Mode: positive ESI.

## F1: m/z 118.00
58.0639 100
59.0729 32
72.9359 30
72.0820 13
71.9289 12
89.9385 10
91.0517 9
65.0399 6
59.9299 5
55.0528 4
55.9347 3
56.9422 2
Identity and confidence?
Reads as inorganic or metal-containing ion. A better scan would help confirm this. Retention 3.1 min.

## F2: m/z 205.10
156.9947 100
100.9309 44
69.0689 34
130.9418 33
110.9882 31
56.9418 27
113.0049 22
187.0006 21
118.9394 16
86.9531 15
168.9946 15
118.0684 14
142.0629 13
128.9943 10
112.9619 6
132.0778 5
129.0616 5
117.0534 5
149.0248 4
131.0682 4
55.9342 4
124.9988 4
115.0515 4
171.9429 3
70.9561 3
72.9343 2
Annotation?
Reads as inorganic or metal-containing ion. A better scan would help confirm this. Retention 3.1 min.

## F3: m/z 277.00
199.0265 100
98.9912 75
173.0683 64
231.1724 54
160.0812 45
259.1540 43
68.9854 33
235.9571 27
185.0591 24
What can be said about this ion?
Reads as inorganic or metal-containing ion. A better scan would help confirm this. Retention 3.1 min.

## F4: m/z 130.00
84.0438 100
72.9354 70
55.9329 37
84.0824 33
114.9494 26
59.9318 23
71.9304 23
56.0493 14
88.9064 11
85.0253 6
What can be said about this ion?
Reads as inorganic or metal-containing ion. A better scan would help confirm this. Retention 3.1 min.

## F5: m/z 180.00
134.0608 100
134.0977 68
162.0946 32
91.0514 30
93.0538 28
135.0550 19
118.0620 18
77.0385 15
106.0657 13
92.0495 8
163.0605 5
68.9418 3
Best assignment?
Reads as inorganic or metal-containing ion. A better scan would help confirm this. Retention 3.1 min.

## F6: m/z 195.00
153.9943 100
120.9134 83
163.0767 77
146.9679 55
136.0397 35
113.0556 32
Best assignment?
Reads as inorganic or metal-containing ion. A better scan would help confirm this. Retention 3.1 min.

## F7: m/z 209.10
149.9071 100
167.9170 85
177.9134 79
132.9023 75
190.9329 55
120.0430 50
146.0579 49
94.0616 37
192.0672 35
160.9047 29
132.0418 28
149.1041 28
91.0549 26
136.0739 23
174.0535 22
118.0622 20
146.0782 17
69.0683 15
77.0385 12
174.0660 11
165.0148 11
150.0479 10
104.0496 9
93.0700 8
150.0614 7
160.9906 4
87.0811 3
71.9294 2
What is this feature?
Reads as inorganic or metal-containing ion. A better scan would help confirm this. Retention 3.1 min.

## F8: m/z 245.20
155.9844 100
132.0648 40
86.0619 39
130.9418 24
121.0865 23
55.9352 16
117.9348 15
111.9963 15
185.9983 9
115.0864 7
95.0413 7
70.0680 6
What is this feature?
Reads as inorganic or metal-containing ion. A better scan would help confirm this. Retention 3.1 min.

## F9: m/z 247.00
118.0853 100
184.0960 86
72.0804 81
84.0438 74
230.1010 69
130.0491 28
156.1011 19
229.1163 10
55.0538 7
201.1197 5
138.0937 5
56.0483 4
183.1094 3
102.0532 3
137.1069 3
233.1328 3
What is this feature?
Reads as inorganic or metal-containing ion. A better scan would help confirm this. Retention 3.1 min.

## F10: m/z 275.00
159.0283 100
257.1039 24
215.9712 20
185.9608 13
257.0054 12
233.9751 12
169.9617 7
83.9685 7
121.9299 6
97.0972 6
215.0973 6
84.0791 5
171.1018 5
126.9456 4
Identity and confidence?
Reads as inorganic or metal-containing ion. A better scan would help confirm this. Retention 3.1 min.

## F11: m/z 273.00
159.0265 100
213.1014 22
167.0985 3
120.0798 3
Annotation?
Formula: undetermined. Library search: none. Retention 3.1 min.

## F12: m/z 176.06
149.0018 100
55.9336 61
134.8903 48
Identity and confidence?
Reads as inorganic or metal-containing ion. A better scan would help confirm this. Retention 3.1 min.

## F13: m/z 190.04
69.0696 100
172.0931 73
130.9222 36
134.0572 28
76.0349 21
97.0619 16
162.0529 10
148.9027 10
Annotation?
Reads as inorganic or metal-containing ion. A better scan would help confirm this. Retention 3.1 min.

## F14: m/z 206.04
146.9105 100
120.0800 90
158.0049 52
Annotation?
Reads as siloxane background ion. A better scan would help confirm this. Retention 3.1 min.

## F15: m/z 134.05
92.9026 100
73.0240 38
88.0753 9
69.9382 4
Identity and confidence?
Reads as inorganic or metal-containing ion. A better scan would help confirm this. Retention 3.1 min.

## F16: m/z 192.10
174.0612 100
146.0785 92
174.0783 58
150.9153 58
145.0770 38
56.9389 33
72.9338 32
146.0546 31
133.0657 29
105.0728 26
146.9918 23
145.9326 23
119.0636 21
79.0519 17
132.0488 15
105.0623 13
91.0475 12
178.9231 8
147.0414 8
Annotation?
Reads as inorganic or metal-containing ion. A better scan would help confirm this. Retention 3.1 min.

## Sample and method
Organism: Mus musculus
MS platform: ABI Sciex 5600 TripleTOF
Genotype: wild type
Material: serum
Treatment: none (chow diet)
Run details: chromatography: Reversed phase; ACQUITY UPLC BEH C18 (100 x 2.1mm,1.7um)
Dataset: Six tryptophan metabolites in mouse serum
